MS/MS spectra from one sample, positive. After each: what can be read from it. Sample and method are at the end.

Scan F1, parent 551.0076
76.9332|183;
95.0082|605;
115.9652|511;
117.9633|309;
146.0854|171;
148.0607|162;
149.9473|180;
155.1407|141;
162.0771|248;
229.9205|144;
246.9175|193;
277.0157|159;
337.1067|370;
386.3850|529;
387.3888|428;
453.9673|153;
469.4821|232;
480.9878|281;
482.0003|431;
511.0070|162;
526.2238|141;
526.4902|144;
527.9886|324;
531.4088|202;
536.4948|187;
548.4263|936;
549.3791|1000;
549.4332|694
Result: Small ions: 162.0771 C7H8N5+, 148.0607 C5H10NO4+. Eluted at 7.5 min.

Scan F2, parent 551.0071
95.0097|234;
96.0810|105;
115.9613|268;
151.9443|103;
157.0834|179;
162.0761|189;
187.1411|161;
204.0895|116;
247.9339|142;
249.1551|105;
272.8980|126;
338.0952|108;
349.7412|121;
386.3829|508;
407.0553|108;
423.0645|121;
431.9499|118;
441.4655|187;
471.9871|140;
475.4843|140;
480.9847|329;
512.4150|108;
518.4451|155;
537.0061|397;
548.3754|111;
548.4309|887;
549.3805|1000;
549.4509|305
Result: Small ions: 162.0761 C6H12NO4+, 96.0810 C6H10N+. Eluted at 7.5 min.

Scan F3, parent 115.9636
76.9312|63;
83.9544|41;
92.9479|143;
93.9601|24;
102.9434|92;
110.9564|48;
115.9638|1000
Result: Reads as inorganic or metal-containing ion. Eluted at 7.6 min.

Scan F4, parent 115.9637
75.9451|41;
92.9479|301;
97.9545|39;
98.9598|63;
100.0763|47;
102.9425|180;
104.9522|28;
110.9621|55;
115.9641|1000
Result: Reads as inorganic or metal-containing ion. Eluted at 7.6 min.

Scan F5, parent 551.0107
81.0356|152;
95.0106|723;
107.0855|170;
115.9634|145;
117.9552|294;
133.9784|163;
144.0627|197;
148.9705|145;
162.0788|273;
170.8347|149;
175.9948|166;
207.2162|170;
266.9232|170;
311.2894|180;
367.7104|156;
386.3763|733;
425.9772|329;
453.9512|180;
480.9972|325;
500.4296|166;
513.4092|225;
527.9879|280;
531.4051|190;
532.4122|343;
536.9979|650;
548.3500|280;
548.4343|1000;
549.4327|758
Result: Small ions: 107.0855 C8H11+. Eluted at 7.6 min.

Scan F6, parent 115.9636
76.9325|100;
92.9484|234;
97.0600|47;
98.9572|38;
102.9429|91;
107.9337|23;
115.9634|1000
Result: Reads as inorganic or metal-containing ion. Eluted at 7.6 min.

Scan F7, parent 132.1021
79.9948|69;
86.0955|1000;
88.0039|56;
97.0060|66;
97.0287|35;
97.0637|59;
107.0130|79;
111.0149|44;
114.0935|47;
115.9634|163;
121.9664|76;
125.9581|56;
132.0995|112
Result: C6H14NO2+; most likely C6H13NO2 as [M+H]+. No structure assigned. A better scan would help confirm this. Eluted at 7.7 min.
Fragment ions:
  86.0955: C5H12N+ (CH2O2 lost)
  97.0637: C6H9O+ (H2O + NH3 lost)
Structure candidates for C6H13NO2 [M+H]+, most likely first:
  Leucine, CC(C)CC(N)C(=O)O, p=48%
  Isoleucine, CCC(C)C(N)C(=O)O, p=6%
  something else, p=46%

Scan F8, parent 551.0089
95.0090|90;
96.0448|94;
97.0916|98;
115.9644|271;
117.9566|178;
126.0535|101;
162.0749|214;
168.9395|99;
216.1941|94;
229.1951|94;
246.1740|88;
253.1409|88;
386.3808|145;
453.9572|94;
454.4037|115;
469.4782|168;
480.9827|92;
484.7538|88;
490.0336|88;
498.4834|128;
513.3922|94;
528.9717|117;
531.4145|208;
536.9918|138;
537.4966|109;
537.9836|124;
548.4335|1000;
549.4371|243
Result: Small ions: 96.0448 C5H6NO+. Eluted at 7.7 min.

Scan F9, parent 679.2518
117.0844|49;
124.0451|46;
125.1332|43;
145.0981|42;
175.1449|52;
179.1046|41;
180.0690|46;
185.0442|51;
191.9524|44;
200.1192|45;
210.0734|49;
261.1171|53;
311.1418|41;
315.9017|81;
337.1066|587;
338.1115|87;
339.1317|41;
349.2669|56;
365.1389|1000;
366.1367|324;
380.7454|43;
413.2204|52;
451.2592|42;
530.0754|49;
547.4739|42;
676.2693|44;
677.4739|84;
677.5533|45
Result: Ion formula probably C36H35N6O8+. A better scan would help confirm this. Eluted at 7.7 min.
Fragment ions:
  125.1332: C9H17+
  179.1046: C7H11N6+
  185.0442: C8H9O5+
  311.1418: C23H19O+
  337.1066: C20H17O5+
  366.1367: C24H18N2O2+•
  451.2592: C28H31N6+

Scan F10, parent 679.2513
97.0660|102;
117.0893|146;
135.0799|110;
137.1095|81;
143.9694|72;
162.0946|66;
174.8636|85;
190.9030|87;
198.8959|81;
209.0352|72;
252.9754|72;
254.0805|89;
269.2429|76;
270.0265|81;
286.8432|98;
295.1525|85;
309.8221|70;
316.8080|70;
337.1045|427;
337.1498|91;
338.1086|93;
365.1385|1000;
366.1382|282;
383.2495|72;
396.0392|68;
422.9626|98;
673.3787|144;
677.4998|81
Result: Ion formula probably C36H35N6O8+. Eluted at 7.7 min.
Fragment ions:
  135.0799: C9H11O+
  254.0805: C15H12NO3+
  337.1045: C16H13N6O3+
  337.1498: C15H21N4O5+

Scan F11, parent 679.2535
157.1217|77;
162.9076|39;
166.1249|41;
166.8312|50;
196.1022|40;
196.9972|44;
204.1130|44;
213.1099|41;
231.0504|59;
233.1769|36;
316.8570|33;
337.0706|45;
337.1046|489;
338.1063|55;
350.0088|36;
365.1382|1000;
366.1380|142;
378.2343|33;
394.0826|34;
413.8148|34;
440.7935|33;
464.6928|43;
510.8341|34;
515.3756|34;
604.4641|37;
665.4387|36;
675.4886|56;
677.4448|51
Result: Ion formula probably C36H35N6O8+. A better scan would help confirm this. Eluted at 7.8 min.
Fragment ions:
  157.1217: C9H17O2+
  204.1130: C11H14N3O+
  213.1099: C7H13N6O2+
  337.1046: C16H13N6O3+

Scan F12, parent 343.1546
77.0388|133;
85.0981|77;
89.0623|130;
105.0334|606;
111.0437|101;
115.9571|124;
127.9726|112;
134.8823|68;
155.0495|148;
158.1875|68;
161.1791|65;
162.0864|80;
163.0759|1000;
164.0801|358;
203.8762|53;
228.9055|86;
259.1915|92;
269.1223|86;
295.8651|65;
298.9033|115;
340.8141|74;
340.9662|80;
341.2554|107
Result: [M+H]+ of C20H22O5; best candidate, uncertain: Di(propylene glycol) dibenzoate, CC(COCC(C)OC(=O)c1ccccc1)OC(=O)c1ccccc1. Eluted at 7.8 min.
Fragment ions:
  77.0388: C6H5+
  105.0334: C7H5O+
  111.0437: C6H7O2+
  155.0495: C11H7O+
  163.0759: C10H11O2+
Structure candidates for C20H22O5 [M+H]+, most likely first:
  Di(propylene glycol) dibenzoate, CC(COCC(C)OC(=O)c1ccccc1)OC(=O)c1ccccc1, p=52%
  2-(2-benzoyloxypropoxy)propyl benzoate, CC(COC(=O)c1ccccc1)OCC(C)OC(=O)c1ccccc1, p=9%
  3-(2-benzoyloxypropoxy)propyl benzoate, CC(COCCCOC(=O)c1ccccc1)OC(=O)c1ccccc1, p=8%
  3-(3-benzoyloxypropoxy)propyl benzoate, O=C(OCCCOCCCOC(=O)c1ccccc1)c1ccccc1, p=8%
  something else, p=23%

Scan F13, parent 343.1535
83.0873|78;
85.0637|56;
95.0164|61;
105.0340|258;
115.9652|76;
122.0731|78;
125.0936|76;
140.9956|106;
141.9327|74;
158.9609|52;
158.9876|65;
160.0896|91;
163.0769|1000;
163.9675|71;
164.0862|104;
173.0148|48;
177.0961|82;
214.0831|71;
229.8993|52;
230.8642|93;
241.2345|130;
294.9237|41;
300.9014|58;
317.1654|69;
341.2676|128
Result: Ion formula probably C20H23O5+. Eluted at 7.8 min.

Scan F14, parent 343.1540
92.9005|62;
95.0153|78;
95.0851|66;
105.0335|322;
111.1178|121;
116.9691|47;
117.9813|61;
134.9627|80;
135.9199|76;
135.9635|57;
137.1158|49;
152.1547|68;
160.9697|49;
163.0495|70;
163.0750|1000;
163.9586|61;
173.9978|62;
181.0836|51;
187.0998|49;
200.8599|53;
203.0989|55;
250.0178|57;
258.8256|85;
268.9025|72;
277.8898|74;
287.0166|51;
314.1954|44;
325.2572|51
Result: [M+H]+ of C20H22O5; probably Di(propylene glycol) dibenzoate, CC(COCC(C)OC(=O)c1ccccc1)OC(=O)c1ccccc1 or a near isomer. Likely class: Benzene and substituted derivatives. Eluted at 7.8 min.
Fragment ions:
  95.0851: C7H11+
  105.0335: C7H5O+
  163.0750: C10H11O2+
Structure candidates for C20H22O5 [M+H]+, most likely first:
  Di(propylene glycol) dibenzoate, CC(COCC(C)OC(=O)c1ccccc1)OC(=O)c1ccccc1, p=43%
  3-(3-benzoyloxypropoxy)propyl benzoate, O=C(OCCCOCCCOC(=O)c1ccccc1)c1ccccc1, p=8%
  2-(2-benzoyloxypropoxy)propyl benzoate, CC(COC(=O)c1ccccc1)OCC(C)OC(=O)c1ccccc1, p=8%
  something else, p=41%

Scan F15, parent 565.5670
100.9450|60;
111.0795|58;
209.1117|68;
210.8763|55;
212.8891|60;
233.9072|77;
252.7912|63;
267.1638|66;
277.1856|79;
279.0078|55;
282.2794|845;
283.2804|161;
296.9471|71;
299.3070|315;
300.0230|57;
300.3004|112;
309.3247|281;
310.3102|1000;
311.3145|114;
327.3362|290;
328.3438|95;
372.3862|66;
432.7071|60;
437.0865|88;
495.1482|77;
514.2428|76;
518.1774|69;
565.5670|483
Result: C36H73N2O2+; most likely C36H72N2O2 as [M+H]+. No structure assigned. Likely class: Fatty Acyls. Eluted at 7.8 min.
Fragment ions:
  111.0795: C7H11O+
  282.2794: C18H36NO+
  310.3102: C20H40NO+
  327.3362: C20H43N2O+
  565.5670: C36H73N2O2+ precursor
Structure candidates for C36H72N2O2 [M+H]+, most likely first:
  N-[2-(hexadecanoylamino)ethyl]octadecanamide, CCCCCCCCCCCCCCCCCC(=O)NCCNC(=O)CCCCCCCCCCCCCCC, p=21%
  N-[4-(hexadecanoylamino)butyl]hexadecanamide, CCCCCCCCCCCCCCCC(=O)NCCCCNC(=O)CCCCCCCCCCCCCCC, p=16%
  something else, p=63%

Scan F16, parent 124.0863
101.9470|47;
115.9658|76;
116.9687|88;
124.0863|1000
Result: Reads as inorganic or metal-containing ion. Eluted at 7.9 min.

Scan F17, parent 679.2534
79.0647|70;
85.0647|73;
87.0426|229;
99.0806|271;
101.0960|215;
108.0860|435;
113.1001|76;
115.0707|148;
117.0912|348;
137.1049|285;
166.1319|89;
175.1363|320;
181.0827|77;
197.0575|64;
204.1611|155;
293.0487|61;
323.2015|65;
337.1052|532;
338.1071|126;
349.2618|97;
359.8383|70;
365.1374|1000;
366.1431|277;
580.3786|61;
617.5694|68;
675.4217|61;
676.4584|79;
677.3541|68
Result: Ion formula probably C36H35N6O8+. A better scan would help confirm this. Eluted at 7.9 min.
Fragment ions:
  85.0647: C5H9O+
  99.0806: C6H11O+
  101.0960: C6H13O+
  117.0912: C6H13O2+
  175.1363: C12H17N+•
  181.0827: C6H9N6O+
  197.0575: C9H5N6+
  204.1611: C13H20N2+•
  337.1052: C18H15N3O4+•
  365.1374: C22H21O5+

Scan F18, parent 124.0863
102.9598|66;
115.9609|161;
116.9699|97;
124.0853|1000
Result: Reads as inorganic or metal-containing ion. Eluted at 7.9 min.

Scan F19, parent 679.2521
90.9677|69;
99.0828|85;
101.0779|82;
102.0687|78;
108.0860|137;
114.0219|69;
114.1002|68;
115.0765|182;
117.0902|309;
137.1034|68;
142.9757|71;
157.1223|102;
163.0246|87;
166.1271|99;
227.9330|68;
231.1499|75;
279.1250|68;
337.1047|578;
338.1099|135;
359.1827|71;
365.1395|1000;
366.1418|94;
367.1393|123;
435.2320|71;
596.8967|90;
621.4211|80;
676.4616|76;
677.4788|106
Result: Ion formula probably C36H35N6O8+. A better scan would help confirm this. Eluted at 7.9 min.
Fragment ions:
  117.0902: C6H13O2+
  157.1223: C9H17O2+
  231.1499: C14H19N2O+
  337.1047: C16H13N6O3+
  359.1827: C17H23N6O3+
  365.1395: C23H17N4O+
  435.2320: C31H31O2+

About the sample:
Organism: Homo sapiens
Instrument: maXis
Preparation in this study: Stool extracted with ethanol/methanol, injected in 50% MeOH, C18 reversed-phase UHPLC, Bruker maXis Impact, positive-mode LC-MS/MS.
Study design: Fecal metabolomics of infants sampled at two time points, with some infants classed by rotavirus vaccine response. The design allows comparison of time points and of responders versus non-responders.
Sample: extract: ethanol extraction; material: stool; recent antibiotic use: <1 month
Data set: CMI - UVA Fecal Metabolomics 10.11.2018
